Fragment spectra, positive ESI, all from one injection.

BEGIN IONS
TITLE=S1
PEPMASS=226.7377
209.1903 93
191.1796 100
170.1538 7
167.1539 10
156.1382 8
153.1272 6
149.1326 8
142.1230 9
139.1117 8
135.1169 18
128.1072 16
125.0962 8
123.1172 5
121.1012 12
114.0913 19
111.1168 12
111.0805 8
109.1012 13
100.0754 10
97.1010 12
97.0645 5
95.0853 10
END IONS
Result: No formula scored well. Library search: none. tR 1140 s.

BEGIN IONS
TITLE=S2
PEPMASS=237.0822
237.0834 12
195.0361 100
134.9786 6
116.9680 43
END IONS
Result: Probably not a sample metabolite as such: calcium adduct ion, CaC8H21O3S+. Estimated probability 0.93. tR 1141 s.

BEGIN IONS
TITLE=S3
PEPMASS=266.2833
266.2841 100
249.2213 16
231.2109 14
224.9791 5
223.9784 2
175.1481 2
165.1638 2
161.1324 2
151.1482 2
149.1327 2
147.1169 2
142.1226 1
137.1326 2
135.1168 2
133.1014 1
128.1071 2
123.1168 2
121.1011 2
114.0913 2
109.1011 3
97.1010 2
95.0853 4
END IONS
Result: Ion formula probably C18H36N+. This scan alone may not settle the call. tR 1142 s.

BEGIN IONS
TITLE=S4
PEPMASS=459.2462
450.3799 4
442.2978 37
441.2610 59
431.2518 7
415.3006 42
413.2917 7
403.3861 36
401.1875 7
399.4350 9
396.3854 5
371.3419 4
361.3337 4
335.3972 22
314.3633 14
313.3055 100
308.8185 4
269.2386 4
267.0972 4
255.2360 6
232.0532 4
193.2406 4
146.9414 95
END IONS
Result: Ion formula probably C21H41NaO7P+. This scan alone may not settle the call. tR 1149 s.

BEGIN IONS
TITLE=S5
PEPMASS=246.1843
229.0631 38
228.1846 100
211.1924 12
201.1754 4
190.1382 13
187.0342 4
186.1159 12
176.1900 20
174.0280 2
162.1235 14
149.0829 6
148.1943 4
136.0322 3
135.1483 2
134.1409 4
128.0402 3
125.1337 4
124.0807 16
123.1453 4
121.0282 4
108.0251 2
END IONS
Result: Ion formula probably C16H24NO+. Much of the strong signal is not assigned to this ion. tR 1156 s.

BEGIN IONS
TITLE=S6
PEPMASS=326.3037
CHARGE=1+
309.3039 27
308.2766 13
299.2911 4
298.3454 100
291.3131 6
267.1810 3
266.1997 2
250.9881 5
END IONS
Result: Ion formula C20H40NO2+; adduct and structure open. This scan alone may not settle the call. Much of the strong signal is not assigned to this ion. tR 1159 s.

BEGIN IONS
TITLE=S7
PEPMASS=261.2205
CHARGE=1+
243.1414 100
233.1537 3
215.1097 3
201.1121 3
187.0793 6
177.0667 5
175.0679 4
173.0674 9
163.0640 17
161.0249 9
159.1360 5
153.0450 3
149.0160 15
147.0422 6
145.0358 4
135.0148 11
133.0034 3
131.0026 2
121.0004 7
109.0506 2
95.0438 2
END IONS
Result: Ion formula probably C18H29O+. This scan alone may not settle the call. Much of the strong signal is not assigned to this ion. tR 1163 s.

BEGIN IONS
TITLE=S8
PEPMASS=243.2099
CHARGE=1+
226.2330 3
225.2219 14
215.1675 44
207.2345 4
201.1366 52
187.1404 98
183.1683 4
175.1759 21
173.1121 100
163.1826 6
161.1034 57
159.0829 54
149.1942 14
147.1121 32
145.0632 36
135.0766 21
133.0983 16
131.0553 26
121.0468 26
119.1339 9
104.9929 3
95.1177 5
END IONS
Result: Ion formula C18H27+; adduct and structure open. This scan alone may not settle the call. Much of the strong signal is not assigned to this ion. tR 1165 s.

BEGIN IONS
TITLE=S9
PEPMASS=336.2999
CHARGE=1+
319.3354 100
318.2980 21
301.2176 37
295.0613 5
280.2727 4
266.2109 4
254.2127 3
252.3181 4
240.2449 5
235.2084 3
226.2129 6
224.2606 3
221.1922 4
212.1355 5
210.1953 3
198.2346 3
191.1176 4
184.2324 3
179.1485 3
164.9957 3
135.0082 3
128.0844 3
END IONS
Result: Ion formula probably C20H38N3O+. This scan alone may not settle the call. Much of the strong signal is not assigned to this ion. tR 1174 s.

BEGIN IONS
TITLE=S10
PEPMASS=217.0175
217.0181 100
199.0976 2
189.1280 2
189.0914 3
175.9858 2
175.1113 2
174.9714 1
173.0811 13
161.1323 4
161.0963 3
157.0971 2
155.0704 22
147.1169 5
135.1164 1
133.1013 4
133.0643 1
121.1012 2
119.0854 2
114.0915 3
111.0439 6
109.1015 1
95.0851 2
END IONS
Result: Small ions: 111.0439 C6H7O2+. No formula scored well. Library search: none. tR 1174 s.

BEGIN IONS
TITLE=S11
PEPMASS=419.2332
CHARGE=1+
387.2574 3
363.1718 86 C20H28O4P+ (C4H8 lost)
307.1094 100 C16H20O4P+
251.0468 34 C12H12O4P+
128.9536 3
123.0806 2
END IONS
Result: Tentatively CC(C)(C)c1ccc(OP(=O)(O)Oc2ccccc2C(C)(C)C)c(C(C)(C)C)c1 or a related isomer (C24H35O4P, [M+H]+). Class: Organic phosphoric acids and derivatives. Estimated probability 0.50. tR 1180 s.
Chance of each structure for C24H35O4P [M+H]+: CC(C)(C)c1ccc(OP(=O)(O)Oc2ccccc2C(C)(C)C)c(C(C)(C)C)c1 (0.13); CC(C)(C)c1ccc(OP(=O)(O)Oc2ccc(C(C)(C)C)cc2C(C)(C)C)cc1 (in silico) (0.05); something else (0.82)

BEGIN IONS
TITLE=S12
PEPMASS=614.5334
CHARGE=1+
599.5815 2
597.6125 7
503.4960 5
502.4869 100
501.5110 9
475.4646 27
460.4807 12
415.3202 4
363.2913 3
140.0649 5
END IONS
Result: Ion formula probably C36H72NO6+. This scan alone may not settle the call. tR 1188 s.

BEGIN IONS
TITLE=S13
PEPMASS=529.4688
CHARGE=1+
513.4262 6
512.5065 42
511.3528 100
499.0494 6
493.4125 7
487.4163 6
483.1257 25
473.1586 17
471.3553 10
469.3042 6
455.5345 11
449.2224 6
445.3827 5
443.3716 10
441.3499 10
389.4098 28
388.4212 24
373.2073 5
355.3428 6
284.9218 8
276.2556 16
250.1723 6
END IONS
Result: Ion formula probably C32H62N2NaO2+. This ion alone may not settle the call. Much of the strong signal is not assigned to this ion. tR 1189 s.

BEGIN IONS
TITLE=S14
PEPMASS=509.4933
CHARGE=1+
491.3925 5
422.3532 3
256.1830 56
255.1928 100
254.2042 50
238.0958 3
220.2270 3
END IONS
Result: Ion formula probably C32H63N2O2+. The selected precursor is its M+2 isotope peak. tR 1193 s.

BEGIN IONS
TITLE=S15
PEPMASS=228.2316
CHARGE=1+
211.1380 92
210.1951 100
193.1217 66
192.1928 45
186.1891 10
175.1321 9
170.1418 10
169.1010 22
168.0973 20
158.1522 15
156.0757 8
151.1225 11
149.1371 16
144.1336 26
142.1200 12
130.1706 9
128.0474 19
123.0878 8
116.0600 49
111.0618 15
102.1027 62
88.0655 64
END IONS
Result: Ion formula probably C14H30NO+. This scan alone may not settle the call. Much of the strong signal is not assigned to this ion. tR 1198 s.

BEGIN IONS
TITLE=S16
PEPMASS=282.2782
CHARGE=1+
282.2790 100 precursor
265.2528 18 C18H33O+ (NH3 lost)
264.2688 4 C18H34N+ (H2O lost)
252.2687 3 C17H34N+ (CH2O lost)
247.2422 19 C18H31+ (H2O + NH3 lost)
177.1638 3
163.1483 4
156.1385 3 C9H18NO+
149.1326 6 C11H17+
142.1228 3 C8H16NO+
135.1169 7 C10H15+
128.1070 5 C7H14NO+
125.0961 3 C8H13O+
123.1169 3 C9H15+
121.1012 4 C9H13+
114.0913 5 C6H12NO+
111.1168 5 C8H15+
111.0805 2 C7H11O+
109.1011 4 C8H13+
100.0755 3 C5H10NO+
97.1010 7 C7H13+
95.0853 5 C7H11+
END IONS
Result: A weak lead: FA 18:1 amide, C18H35NO, [M+H]+. Estimated probability 0.61. tR 1200 s.

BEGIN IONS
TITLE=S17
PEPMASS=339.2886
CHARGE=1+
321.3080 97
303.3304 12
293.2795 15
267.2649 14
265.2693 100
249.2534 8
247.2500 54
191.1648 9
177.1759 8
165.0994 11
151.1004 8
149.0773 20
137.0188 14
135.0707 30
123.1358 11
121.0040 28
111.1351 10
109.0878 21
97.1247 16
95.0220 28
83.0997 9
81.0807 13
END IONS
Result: Ion formula C21H39O3+; adduct and structure open. This scan alone may not settle the call. Much of the strong signal is not assigned to this ion. tR 1202 s.

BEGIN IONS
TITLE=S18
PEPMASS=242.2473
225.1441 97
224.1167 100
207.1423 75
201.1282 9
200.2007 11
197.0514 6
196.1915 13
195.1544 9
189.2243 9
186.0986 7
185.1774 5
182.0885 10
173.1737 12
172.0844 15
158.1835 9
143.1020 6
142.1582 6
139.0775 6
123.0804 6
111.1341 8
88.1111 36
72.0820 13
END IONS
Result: Ion formula probably C15H32NO+. This scan alone may not settle the call. Much of the strong signal is not assigned to this ion. tR 1204 s.

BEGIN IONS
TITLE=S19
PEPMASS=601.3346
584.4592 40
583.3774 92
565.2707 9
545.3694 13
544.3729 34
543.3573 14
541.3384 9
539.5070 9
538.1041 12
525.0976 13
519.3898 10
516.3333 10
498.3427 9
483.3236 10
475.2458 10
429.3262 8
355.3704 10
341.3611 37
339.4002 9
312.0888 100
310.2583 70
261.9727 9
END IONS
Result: Ion formula probably C27H54O12P+. This scan alone may not settle the call. tR 1207 s.

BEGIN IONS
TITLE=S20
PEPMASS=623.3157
606.4825 5
605.4257 17
444.2971 12
443.2925 100 C24H44O5P+
404.1136 2
381.3039 4
370.2672 11
292.2366 4
283.0010 14
265.0487 3
183.9891 4
END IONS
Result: A weak lead: LPI 18:0, C27H53O12P, [M+Na]+. This scan alone may not settle the call. Estimated probability 0.69. tR 1210 s.

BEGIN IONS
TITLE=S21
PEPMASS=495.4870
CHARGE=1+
439.2003 3
363.2852 2
254.2477 28 C16H32NO+
242.2478 100 C15H32NO+
241.9438 6
237.2219 7 C16H29O+
219.2107 10 C16H27+
149.1321 3
135.1174 3
128.1066 2
123.1167 3
121.1016 3
97.1008 4
END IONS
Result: Ion formula probably C31H63N2O2+. Estimated probability 0.80. tR 1212 s.
Chance of each structure for C31H62N2O2 [M+H]+: N-[(pentadecanoylamino)methyl]pentadecanamide, CCCCCCCCCCCCCCC(=O)NCNC(=O)CCCCCCCCCCCCCC (0.24); something else (0.76)

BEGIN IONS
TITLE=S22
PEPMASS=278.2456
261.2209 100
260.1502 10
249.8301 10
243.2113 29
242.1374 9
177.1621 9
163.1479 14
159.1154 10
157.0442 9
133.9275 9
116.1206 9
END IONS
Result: Neutral losses: NH3 to 261.2209. No formula scored well. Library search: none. tR 1222 s.

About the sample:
Source: Homo sapiens
MS platform: LTQ Orbitrap Velos
Preparation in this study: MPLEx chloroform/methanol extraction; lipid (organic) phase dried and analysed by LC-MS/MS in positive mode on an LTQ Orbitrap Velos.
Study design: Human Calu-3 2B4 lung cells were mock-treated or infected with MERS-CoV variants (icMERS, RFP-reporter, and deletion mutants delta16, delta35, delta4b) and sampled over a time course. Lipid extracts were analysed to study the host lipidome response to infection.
Sample: method: lipidomics, positive mode; material: Calu-3 2B4 cells; treatment: mock infection; time: 24 hours
Data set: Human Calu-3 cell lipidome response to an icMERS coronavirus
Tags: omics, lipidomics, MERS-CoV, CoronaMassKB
